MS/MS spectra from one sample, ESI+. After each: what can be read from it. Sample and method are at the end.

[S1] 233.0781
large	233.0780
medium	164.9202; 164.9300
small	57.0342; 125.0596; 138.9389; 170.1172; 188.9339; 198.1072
The ion is C11H14NaO4+. A better scan would help confirm this. Eluted at 207 s.

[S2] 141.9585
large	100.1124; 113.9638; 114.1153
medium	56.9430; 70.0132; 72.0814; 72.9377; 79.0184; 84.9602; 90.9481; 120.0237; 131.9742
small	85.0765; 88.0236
Reads as iron adduct ion (FeC3H4NO2+). Confidence 0.97. Eluted at 209 s.

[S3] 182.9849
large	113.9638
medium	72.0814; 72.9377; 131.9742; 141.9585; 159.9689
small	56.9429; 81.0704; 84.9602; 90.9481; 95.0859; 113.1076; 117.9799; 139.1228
Likely inorganic or metal-containing ion. Confidence 0.80. Eluted at 210 s.

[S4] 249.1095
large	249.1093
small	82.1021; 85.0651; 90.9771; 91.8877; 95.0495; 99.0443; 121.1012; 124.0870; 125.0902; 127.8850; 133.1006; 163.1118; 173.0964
Best ion formula, uncertain: C12H18NaO4+. A better scan would help confirm this. Eluted at 214 s.

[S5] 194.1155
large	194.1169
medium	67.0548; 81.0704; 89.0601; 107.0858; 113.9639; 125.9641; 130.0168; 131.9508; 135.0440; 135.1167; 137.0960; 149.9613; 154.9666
Likely inorganic or metal-containing ion. A better scan would help confirm this. Confidence 0.78. Eluted at 214 s.

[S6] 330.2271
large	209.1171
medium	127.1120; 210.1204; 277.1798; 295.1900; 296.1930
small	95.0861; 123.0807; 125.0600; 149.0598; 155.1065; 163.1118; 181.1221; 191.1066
Ion C17H32NO5+, likely [M+NH4]+ of C17H28O5; structure open. Some main peaks are unassigned, so the spectrum may be mixed. Eluted at 215 s.

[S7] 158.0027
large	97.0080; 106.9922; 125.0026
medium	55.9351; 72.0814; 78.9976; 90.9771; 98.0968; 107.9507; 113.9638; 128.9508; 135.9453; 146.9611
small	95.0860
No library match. No confident formula. Eluted at 215 s.

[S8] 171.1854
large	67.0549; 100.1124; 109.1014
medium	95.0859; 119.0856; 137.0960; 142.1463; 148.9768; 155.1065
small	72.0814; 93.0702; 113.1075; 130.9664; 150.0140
Ion C10H23N2+, likely [M+H]+ of C10H22N2; structure open. Some main peaks are unassigned, so the spectrum may be mixed. Eluted at 218 s.

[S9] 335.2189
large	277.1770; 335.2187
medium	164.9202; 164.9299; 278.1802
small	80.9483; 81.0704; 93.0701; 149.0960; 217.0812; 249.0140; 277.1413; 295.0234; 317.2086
Ion C18H32NaO4+, likely [M+Na]+ of C18H32O4; structure open. Confidence 0.82. Eluted at 218 s.
Fragment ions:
  81.0704 = C6H9+
  93.0701 = C7H9+
  149.0960 = C10H13O+
  277.1413 = C14H22NaO4+ (C4H10 lost)
  277.1770 = C15H26NaO3+ (C3H6O lost)
  317.2086 = C18H30NaO3+ (H2O lost)
  335.2187 = C18H32NaO4+ precursor

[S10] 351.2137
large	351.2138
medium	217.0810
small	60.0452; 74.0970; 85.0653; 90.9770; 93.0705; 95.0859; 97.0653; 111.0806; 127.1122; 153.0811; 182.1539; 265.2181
The ion is C18H32NaO5+. Another ion of the same compound would help confirm this. Eluted at 218 s.

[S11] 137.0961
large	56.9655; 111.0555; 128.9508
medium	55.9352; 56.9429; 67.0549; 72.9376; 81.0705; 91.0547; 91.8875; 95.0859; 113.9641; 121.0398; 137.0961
Ion C9H13O+, likely [M+H]+ of C9H12O; structure open. Some main peaks are unassigned, so the spectrum may be mixed. Eluted at 218 s.

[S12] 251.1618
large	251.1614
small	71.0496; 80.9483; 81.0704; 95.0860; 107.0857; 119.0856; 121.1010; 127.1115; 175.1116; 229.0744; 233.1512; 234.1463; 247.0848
Best ion formula, uncertain: C13H24NaO3+. A better scan would help confirm this. Eluted at 219 s.

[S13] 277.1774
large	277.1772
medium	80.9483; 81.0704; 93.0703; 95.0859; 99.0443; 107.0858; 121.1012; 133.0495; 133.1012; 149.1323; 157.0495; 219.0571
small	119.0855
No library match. No confident formula. Fragments with one fitting formula: 149.1323 C11H17+, 133.0495 C5H9O4+, 121.1012 C9H13+, 107.0858 C8H11+, 99.0443 C5H7O2+, 95.0859 C7H11+, 93.0703 C7H9+. Eluted at 221 s.

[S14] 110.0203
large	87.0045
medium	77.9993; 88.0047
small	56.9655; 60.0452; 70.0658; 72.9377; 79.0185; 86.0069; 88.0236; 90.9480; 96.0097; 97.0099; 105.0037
Reads as magnesium adduct ion (MgC2H4N3O+). A better scan would help confirm this. Confidence 0.89. Eluted at 222 s.

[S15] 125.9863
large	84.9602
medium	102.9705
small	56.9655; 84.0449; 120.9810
Reads as calcium adduct ion (CaC3H4NO2+). Confidence 0.65. Eluted at 224 s.

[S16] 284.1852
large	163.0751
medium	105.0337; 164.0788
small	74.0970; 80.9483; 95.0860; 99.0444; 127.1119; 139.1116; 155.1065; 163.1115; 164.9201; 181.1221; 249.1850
Ion C15H26NO4+, likely [M+NH4]+ of C15H22O4; structure open. Some main peaks are unassigned, so the spectrum may be mixed. Eluted at 224 s.

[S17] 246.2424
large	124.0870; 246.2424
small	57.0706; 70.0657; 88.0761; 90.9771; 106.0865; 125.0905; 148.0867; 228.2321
The ion is C14H32NO2+. Eluted at 225 s.

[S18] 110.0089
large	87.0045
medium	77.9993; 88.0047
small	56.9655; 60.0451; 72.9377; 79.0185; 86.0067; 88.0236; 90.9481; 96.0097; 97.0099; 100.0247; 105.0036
Reads as magnesium adduct ion (MgC3H4NO2+). Confidence 0.94. Eluted at 225 s.

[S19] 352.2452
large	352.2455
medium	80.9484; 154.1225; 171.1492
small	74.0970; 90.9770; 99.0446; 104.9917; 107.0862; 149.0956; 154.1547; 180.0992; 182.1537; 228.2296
Best ion formula, uncertain: C18H35NNaO4+. Another ion of the same compound would help confirm this. Eluted at 226 s.

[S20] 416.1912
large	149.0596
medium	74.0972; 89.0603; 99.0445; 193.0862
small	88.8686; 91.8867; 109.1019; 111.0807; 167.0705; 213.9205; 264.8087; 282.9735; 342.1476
Best ion formula, uncertain: C19H30NO9+. Confidence 0.55. Eluted at 227 s.
Fragment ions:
  74.0972 = C4H12N+
  89.0603 = C4H9O2+
  99.0445 = C5H7O2+
  109.1019 = C8H13+
  111.0807 = C7H11O+
  149.0596 = C9H9O2+
  167.0705 = C9H11O3+
  193.0862 = C11H13O3+

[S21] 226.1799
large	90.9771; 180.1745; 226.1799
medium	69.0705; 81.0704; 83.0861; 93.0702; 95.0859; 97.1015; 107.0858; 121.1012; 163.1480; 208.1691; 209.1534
Best ion formula, uncertain: C13H24NO2+. Confidence 0.88. Eluted at 229 s.
Fragment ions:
  69.0705 = C5H9+
  81.0704 = C6H9+
  83.0861 = C6H11+
  93.0702 = C7H9+
  95.0859 = C7H11+
  97.1015 = C7H13+
  107.0858 = C8H11+
  121.1012 = C9H13+
  163.1480 = C12H19+ (CH5NO2 lost)
  180.1745 = C12H22N+ (CH2O2 lost)
  208.1691 = C13H22NO+ (H2O lost)
  209.1534 = C13H21O2+ (NH3 lost)
  226.1799 = C13H24NO2+ precursor

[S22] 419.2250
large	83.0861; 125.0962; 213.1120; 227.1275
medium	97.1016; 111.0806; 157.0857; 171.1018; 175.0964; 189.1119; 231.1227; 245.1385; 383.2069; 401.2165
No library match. No confident formula. Fragments with one fitting formula: 171.1018 C9H15O3+, 157.0857 C8H13O3+, 125.0962 C8H13O+, 111.0806 C7H11O+, 97.1016 C7H13+. Eluted at 231 s.

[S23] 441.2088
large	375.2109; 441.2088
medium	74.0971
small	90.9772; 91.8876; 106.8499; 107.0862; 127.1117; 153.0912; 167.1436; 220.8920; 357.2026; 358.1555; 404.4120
The ion is C20H34NaO9+. Another ion of the same compound would help confirm this. Eluted at 231 s.

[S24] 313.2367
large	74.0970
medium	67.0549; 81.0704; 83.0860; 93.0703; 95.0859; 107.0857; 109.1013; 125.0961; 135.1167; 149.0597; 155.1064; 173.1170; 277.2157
Ion C18H33O4+, likely [M+H]+ of C18H32O4; structure open. Confidence 0.80. Eluted at 232 s.
Fragment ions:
  67.0549 = C5H7+
  81.0704 = C6H9+
  83.0860 = C6H11+
  93.0703 = C7H9+
  95.0859 = C7H11+
  107.0857 = C8H11+
  109.1013 = C8H13+
  125.0961 = C8H13O+
  135.1167 = C10H15+
  149.0597 = C9H9O2+
  155.1064 = C9H15O2+
  173.1170 = C9H17O3+
  277.2157 = C18H29O2+ (2 H2O lost)

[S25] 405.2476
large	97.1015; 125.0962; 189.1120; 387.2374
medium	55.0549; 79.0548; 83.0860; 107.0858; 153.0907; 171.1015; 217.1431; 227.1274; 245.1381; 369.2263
Best ion formula, uncertain: C20H37O8+. Eluted at 233 s.
Fragment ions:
  55.0549 = C4H7+
  79.0548 = C6H7+
  83.0860 = C6H11+
  97.1015 = C7H13+
  107.0858 = C8H11+
  125.0962 = C8H13O+
  153.0907 = C9H13O2+
  171.1015 = C9H15O3+
  189.1120 = C9H17O4+
  217.1431 = C11H21O4+
  227.1274 = C12H19O4+
  245.1381 = C12H21O5+
  387.2374 = C20H35O7+ (H2O lost)

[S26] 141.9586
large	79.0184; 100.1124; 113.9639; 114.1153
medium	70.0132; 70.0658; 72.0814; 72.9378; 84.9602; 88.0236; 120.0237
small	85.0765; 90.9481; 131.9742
Reads as iron adduct ion (FeC3H4NO2+). A better scan would help confirm this. Confidence 0.95. Eluted at 234 s.

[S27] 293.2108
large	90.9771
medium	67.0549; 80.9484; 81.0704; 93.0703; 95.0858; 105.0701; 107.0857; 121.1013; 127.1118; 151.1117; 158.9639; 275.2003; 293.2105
The ion is C18H29O3+. Confidence 0.99. Eluted at 235 s.
Fragment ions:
  67.0549 = C5H7+
  81.0704 = C6H9+
  93.0703 = C7H9+
  95.0858 = C7H11+
  105.0701 = C8H9+
  107.0857 = C8H11+
  121.1013 = C9H13+
  127.1118 = C8H15O+
  151.1117 = C10H15O+
  275.2003 = C18H27O2+ (H2O lost)
  293.2105 = C18H29O3+ precursor

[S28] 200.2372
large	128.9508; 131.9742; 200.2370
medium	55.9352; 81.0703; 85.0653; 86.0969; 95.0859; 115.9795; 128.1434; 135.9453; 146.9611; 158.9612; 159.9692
Best ion formula, uncertain: C13H30N+. Some main peaks are unassigned, so the spectrum may be mixed. Eluted at 238 s.

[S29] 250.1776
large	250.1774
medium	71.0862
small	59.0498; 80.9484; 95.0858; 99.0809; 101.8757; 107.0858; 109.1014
[M+Na]+ of C13H25NO2; a weak lead is 13-aminotridec-8-enoic acid, NCCCCC=CCCCCCCC(=O)O or something close to it. Class: Fatty Acyls. Another ion of the same compound would help confirm this. Confidence 0.62. Eluted at 242 s.
Fragment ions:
  59.0498 = C3H7O+
  71.0862 = C5H11+
  95.0858 = C7H11+
  99.0809 = C6H11O+
  107.0858 = C8H11+
  109.1014 = C8H13+
  250.1774 = C13H25NNaO2+ precursor

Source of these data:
Source: Homo sapiens
Acquired on: Q Exactive
Study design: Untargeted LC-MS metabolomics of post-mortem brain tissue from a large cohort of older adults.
Material: brain tissue
Title: ROSMAP - U19-600 LCMS Metabolomics Sample Cohort
Keywords: brain
Accession: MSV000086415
